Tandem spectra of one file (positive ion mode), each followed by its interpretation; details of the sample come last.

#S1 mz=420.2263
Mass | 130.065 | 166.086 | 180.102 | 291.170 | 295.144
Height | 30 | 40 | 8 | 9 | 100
assignment | C9H8N+ | C9H12NO2+ | C10H14NO2+ | C16H23N2O3+ | C18H19N2O2+
Annotation: Best ion formula, uncertain: C25H30N3O3+. tR 4.1 min.

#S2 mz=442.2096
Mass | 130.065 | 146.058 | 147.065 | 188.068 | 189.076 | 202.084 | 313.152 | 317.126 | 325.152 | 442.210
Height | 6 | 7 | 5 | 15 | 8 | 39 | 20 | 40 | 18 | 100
assignment | C9H8N+ | C7H9NNaO+ | - | C9H11NNaO2+ | C9H12NNaO2+• | C10H13NNaO2+ | C16H22N2NaO3+ | C18H18N2NaO2+ | C17H22N2NaO3+ | C25H29N3NaO3+ (precursor)
Annotation: Ion C25H29N3NaO3+, likely [M+Na]+ of C25H29N3O3; structure open. tR 4.2 min.

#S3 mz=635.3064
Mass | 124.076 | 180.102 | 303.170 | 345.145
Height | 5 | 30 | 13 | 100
assignment | C7H10NO+ | C10H14NO2+ | C17H23N2O3+ | C18H21N2O5+
Annotation: Ion C34H43N4O8+, likely [M+H]+ of C34H42N4O8; structure open. tR 4.2 min.

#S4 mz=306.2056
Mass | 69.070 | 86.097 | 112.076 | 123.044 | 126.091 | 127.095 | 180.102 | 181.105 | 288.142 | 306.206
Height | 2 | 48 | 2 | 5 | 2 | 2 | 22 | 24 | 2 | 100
assignment | C5H9+ | C5H12N+ | C6H10NO+ | C7H7O2+ | C7H12NO+ | - | C10H14NO2+ | - | - | C18H28NO3+ (precursor)
Annotation: Ion C18H28NO3+, likely [M+H]+ of C18H27NO3; structure open. This scan alone may not settle the call. tR 4.2 min.
Ranked candidates for C18H27NO3 [M+H]+: O=C(CCCCCCc1ccc(O)c(O)c1)N1CCCCC1 (in silico) 20%; not listed 80%

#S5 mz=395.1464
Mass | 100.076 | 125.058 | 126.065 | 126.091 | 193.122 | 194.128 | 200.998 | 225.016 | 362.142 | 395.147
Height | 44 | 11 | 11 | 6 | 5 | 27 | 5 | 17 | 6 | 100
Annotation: Low-mass fragments fit 126.091 C7H12NO+, 100.076 C5H10NO+. No formula scored well. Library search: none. tR 4.2 min.

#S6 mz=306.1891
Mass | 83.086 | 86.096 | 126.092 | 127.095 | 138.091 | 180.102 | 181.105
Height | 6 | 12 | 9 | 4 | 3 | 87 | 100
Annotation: Low-mass fragments fit 126.092 C7H12NO+, 86.096 C5H12N+, 83.086 C6H11+. No formula scored well. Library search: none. tR 4.2 min.

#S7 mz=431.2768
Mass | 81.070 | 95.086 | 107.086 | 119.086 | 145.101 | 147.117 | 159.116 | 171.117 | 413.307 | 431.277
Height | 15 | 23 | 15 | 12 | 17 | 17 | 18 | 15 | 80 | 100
assignment | C6H9+ | C7H11+ | C8H11+ | C9H11+ | C11H13+ | C11H15+ | C12H15+ | C13H15+ | - | C24H40NaO5+ (precursor)
Annotation: Ion C24H40NaO5+, likely [M+Na]+ of C24H40O5; structure open. Class: Steroids and steroid derivatives. tR 4.3 min.
Ranked candidates for C24H40O5 [M+Na]+: cholic acid, CC(CCC(=O)O)C1CCC2C3C(O)CC4CC(O)CCC4(C)C3CC(O)C12C 21%; CC(C(=O)OCCO)C1CCC2C3C(O)CC4CC(O)CCC4(C)C3CCC12C 5%; 3alpha,11beta,12beta-Trihydroxy-5beta-cholan-24-oic Acid, CC(CCC(=O)O)C1CCC2C3CCC4CC(O)CCC4(C)C3C(O)C(O)C12C 4%; 6a,12a-Dihydroxylithocholic acid, CC(CCC(=O)O)C1CCC2C3CC(O)C4CC(O)CCC4(C)C3CC(O)C12C 4%; 1,3,12-Trihydroxycholan-24-oic acid, CC(CCC(=O)O)C1CCC2C3CCC4CC(O)CC(O)C4(C)C3CC(O)C12C 3%; not listed 63%

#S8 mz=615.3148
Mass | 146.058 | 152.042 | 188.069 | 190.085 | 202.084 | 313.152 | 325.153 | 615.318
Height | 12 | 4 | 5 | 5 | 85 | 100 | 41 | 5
assignment | C7H9NNaO+ | - | C9H11NNaO2+ | C9H13NNaO2+ | C10H13NNaO2+ | C16H22N2NaO3+ | C17H22N2NaO3+ | C33H44N4NaO6+ (precursor)
Annotation: [M+Na]+ of C33H44N4O6, probably Urobilinogen, CCC1=C(C)C(Cc2[nH]c(Cc3[nH]c(CC4NC(=O)C(C)=C4CC)c(C)c3CCC(=O)O)c(CCC(=O)O)c2C)NC1=O. tR 4.4 min.
Ranked candidates for C33H44N4O6 [M+Na]+: Urobilinogen, CCC1=C(C)C(Cc2[nH]c(Cc3[nH]c(CC4NC(=O)C(C)=C4CC)c(C)c3CCC(=O)O)c(CCC(=O)O)c2C)NC1=O 74%; CCC1=C(C)C(Cc2[nH]c(Cc3[nH]c(CC4NC(=O)C(CC)=C4C)c(C)c3CCC(=O)O)c(CCC(=O)O)c2C)NC1=O 8%; not listed 18%

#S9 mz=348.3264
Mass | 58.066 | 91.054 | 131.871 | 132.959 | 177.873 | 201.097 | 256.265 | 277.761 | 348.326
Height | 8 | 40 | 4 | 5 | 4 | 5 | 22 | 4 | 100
assignment | C3H8N+ | C7H7+ | - | - | - | - | - | - | C23H42NO+ (precursor)
Annotation: Ion C23H42NO+, likely [M]+ of C23H42NO; structure open. Class: Benzene and substituted derivatives. This scan alone may not settle the call. tR 4.4 min.
Ranked candidates for C23H42NO [M]+: C[N+](C)(CCCCCCCCCCCCCCO)Cc1ccccc1 (in silico) 11%; CCCCCCCCCCCCC(O)C[N+](C)(C)Cc1ccccc1 (in silico) 4%; not listed 85%

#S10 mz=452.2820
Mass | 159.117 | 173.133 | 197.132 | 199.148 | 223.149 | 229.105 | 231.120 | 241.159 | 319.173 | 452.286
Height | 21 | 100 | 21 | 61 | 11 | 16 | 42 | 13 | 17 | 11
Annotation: Formula candidates: C25H42NO4S+ (87% of fragment height). Under C25H42NO4S+: fragment formulas: 319.173 C19H27O2S+, 241.159 C17H21O+, 231.120 C15H19S+, 229.105 C15H17S+, 223.149 C17H19+, 199.148 C15H19+, 197.132 C15H17+, 173.133 C13H17+, 159.117 C12H15+. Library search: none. tR 4.6 min.

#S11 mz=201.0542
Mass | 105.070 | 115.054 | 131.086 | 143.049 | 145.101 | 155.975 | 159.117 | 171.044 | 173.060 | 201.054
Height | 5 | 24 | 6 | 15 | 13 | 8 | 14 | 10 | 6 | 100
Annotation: [M+H-H2O]+ of C12H10O4, probably Piperic Acid, O=C(O)C=CC=Cc1ccc2c(c1)OCO2. tR 4.6 min.

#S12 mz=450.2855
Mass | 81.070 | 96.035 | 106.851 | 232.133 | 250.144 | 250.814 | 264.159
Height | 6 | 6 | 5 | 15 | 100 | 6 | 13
assignment | C6H9+ | - | - | C14H18NO2+ | C14H20NO3+ | - | C15H22NO3+
Annotation: Best ion formula, uncertain: C25H40NO6+. This scan alone may not settle the call. tR 4.6 min.

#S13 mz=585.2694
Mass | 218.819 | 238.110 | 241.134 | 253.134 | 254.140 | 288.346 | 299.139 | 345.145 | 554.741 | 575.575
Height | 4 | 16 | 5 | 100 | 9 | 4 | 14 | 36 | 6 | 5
assignment | - | C15H14N2O+• | C15H17N2O+ | C16H17N2O+ | - | - | C17H19N2O3+ | C18H21N2O5+ | - | -
Annotation: Ion C33H37N4O6+, likely [M+H]+ of C33H36N4O6; structure open. Class: Tetrapyrroles and derivatives. tR 4.7 min.
Ranked candidates for C33H36N4O6 [M+H]+: C=CC1=C(C)C(=Cc2[nH]c(Cc3[nH]c(C=C4NC(=O)C(C)=C4CCC(=O)O)c(CCC(=O)O)c3C)c(C)c2C=C)NC1=O 14%; C=CC1=C(C)C(=O)NC1=Cc1[nH]c(Cc2[nH]c(C=C3NC(=O)C(C)=C3CCC(=O)O)c(CCC(=O)O)c2C)c(C=C)c1C 7%; C=C=c1c(C)c(O)[nH]c1=Cc1[nH]c(Cc2[nH]c(C=c3[nH]c(O)c(C)c3=CCC(=O)O)c(CCC(=O)O)c2C)c(C)c1C=C 4%; not listed 75%

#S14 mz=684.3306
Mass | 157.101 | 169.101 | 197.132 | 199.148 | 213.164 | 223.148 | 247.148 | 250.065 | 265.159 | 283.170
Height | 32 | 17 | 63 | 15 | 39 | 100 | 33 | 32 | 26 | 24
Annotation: Low-mass fragments fit 169.101 C13H13+, 157.101 C12H13+. Formula candidates: C44H46NO6+ (97% of fragment height). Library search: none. tR 4.8 min.

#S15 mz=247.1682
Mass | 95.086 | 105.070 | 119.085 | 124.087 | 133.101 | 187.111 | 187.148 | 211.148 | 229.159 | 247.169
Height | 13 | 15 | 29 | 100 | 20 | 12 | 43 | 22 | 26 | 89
assignment | C7H11+ | C8H9+ | C9H11+ | - | C10H13+ | C13H15O+ | C14H19+ | C16H19+ | C16H21O+ | C16H23O2+ (precursor)
Annotation: The ion is C16H23O2+. tR 4.9 min.

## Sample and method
Source: Homo sapiens
Instrument: Q Exactive
Study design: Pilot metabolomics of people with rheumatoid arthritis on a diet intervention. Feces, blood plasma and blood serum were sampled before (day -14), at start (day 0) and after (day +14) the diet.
Sample metadata: material: feces; clinical group: rheumatoid arthritis; treatment: Rox diet; time: 14 days before diet
Title: Pilot Data - Human Rheumatoid arthritis
Keywords: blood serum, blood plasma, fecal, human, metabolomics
